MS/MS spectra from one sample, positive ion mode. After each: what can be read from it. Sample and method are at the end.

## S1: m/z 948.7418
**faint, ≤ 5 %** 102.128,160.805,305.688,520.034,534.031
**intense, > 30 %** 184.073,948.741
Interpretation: Likely formula C56H102NO8P ([M+H]+, ion C56H103NO8P+). Class: Glycerophospholipids. Confidence 0.82. RT 584 s. CE 23.
Peak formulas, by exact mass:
- 102.128: C6H16N+
- 184.073: C5H15NO4P+
- 948.741: C56H103NO8P+ precursor

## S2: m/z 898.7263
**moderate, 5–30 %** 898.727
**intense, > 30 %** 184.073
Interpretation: Likely formula C52H100NO8P ([M+H]+, ion C52H101NO8P+). Class: Glycerophospholipids. This scan alone may not settle the call. Confidence 0.91. RT 589 s. CE 23.
Peak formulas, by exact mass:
- 184.073: C5H15NO4P+
- 898.727: C52H101NO8P+ precursor

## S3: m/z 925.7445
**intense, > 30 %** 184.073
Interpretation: A weak lead: PC 46:3, C54H102NO8P, [M+H]+. The selected precursor is its M+1 isotope peak. Confidence 0.65. RT 597 s. CE 23.

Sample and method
Organism or sample type: Homo sapiens
Acquired on: Thermo Orbitrap Exploris 240
Study design: Human fibroblasts were infected with HCMV or mock-infected and fed a deuterium-labeled LPC(17:0) tracer or ethanol vehicle. Lipids were extracted at 24, 48 and 72 hours post infection to measure PC synthesis via the Lands cycle.
This injection: time: 72 hours post infection; treatment: HCMV infection (TB40/E-GFP); strain: HFF-hTERT fibroblasts; material: cultured fibroblast cells
Data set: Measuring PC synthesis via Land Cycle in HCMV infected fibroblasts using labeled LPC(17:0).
